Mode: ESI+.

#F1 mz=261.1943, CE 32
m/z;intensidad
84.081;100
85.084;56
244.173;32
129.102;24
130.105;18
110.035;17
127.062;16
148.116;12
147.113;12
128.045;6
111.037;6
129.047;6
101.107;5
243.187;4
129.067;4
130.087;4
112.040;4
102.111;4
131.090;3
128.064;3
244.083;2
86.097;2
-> By mass alone: 147.113 C6H15N2O2+, 129.102 C6H13N2O+, 84.081 C5H10N+. The spectrum may be mixed. tR 91 s.

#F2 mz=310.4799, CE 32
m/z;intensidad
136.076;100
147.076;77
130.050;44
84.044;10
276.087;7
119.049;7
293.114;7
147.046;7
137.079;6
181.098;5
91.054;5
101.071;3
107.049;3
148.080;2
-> By mass alone: 84.044 C4H6NO+. The spectrum may be mixed. tR 91 s.

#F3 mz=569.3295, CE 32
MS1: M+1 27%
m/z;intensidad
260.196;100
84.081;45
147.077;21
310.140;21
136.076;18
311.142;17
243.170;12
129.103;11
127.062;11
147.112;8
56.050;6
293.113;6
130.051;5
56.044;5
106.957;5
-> By mass alone: 147.077 C5H11N2O3+, 136.076 C8H10NO+, 84.081 C5H10N+. Ranked ion formulas (unconfirmed): C26H45N6O8+, score 0.42. tR 91 s.

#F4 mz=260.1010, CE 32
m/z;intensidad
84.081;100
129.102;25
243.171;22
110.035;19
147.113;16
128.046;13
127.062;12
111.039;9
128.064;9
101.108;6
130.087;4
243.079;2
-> By mass alone: 129.102 C6H13N2O+, 110.035 C4H4N3O+, 84.081 C5H10N+. The spectrum may be mixed. tR 91 s.

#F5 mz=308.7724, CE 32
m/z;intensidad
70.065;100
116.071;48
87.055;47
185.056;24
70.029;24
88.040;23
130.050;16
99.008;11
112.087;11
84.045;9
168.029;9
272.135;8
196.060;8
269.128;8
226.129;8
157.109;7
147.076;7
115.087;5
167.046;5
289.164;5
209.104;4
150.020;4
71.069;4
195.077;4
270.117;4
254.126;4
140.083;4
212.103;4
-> By mass alone: 87.055 C3H7N2O+, 70.065 C4H8N+, 70.029 C3H4NO+. The spectrum may be mixed. tR 91 s.

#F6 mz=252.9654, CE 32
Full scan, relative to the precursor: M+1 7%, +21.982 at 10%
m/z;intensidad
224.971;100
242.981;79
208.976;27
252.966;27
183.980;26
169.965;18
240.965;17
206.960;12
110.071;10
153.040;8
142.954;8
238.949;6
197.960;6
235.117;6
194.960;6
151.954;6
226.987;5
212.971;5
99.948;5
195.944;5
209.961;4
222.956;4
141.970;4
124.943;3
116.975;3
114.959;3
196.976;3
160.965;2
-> Likely inorganic or metal-containing ion. tR 92 s.

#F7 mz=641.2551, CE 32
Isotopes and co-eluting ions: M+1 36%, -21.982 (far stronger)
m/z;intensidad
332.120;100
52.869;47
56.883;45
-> Likely tyrosylglutamine, NC(=O)CCC(NC(=O)C(N)Cc1ccc(O)cc1)C(=O)O or a close isomer (C14H19N3O5, [2M+Na]+). Class: Carboxylic acids and derivatives. This ion alone may not settle the call. tR 92 s.

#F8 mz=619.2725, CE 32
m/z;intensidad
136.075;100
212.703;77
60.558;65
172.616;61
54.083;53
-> The ion is C28H39N6O10+. This scan alone may not settle the call. Much of the strong signal is not assigned to this ion. tR 94 s.

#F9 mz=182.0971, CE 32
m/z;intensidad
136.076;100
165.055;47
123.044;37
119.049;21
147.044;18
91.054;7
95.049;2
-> Unknown. The spectrum may be mixed. tR 94 s.

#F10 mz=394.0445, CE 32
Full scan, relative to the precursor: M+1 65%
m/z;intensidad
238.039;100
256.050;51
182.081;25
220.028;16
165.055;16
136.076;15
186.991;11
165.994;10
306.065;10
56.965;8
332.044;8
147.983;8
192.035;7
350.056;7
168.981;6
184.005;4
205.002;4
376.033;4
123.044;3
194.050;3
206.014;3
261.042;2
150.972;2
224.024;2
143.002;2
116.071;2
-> By mass alone: 136.076 C8H10NO+. tR 95 s.

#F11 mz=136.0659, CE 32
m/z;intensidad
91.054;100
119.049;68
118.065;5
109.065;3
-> No annotation. The spectrum may be mixed. tR 95 s.

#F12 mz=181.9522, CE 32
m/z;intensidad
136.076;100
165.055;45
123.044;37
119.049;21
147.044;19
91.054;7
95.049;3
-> No annotation. The spectrum may be mixed. tR 95 s.

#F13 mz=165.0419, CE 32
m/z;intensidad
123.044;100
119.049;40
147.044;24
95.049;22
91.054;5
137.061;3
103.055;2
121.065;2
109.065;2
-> By mass alone: 123.044 C7H7O2+, 95.049 C6H7O+. The spectrum may be mixed. tR 95 s.

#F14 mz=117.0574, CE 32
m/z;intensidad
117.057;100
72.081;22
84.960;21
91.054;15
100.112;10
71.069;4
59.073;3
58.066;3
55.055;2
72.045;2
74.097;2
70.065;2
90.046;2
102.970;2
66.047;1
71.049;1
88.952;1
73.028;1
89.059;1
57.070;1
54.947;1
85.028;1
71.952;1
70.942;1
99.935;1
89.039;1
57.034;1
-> Unassigned. tR 95 s.

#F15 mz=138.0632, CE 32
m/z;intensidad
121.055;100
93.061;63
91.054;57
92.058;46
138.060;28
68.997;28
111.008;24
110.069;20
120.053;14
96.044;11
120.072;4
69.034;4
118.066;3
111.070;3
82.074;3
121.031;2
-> Losses from the precursor: CH2O2 to 92.058. The ion is C8H9O2+. The selected precursor is its M+1 isotope peak. The spectrum may be mixed. tR 95 s.

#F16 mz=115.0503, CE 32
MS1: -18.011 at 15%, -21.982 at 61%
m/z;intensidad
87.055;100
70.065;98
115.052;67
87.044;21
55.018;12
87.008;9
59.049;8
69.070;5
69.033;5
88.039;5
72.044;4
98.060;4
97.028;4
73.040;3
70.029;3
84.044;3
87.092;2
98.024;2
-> Losses from the precursor: CO to 87.055. By mass alone: 87.055 C3H7N2O+, 87.044 C4H7O2+, 55.018 C3H3O+. tR 96 s.

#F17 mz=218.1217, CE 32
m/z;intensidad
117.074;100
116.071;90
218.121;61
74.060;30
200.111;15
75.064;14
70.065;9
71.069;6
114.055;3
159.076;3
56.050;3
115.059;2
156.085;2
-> Losses from the precursor: H2O to 200.111. The ion is C9H17N2O4+. The selected precursor is its M+1 isotope peak. tR 96 s.

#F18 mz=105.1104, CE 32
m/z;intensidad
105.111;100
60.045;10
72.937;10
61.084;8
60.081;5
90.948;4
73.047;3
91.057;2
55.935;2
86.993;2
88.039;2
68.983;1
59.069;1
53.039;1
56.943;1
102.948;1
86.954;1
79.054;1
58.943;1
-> Losses from the precursor: C2H6O to 59.069. tR 97 s.

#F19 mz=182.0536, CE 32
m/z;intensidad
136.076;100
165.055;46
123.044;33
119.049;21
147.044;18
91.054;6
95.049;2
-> Best ion formula, uncertain: C5H9N3NaO3+. This ion alone may not settle the call. Much of the strong signal is not assigned to this ion. The spectrum may be mixed. tR 97 s.

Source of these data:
Acquired on: Thermo Q Exactive HF-X Orbitrap
Run type: pooled QC
This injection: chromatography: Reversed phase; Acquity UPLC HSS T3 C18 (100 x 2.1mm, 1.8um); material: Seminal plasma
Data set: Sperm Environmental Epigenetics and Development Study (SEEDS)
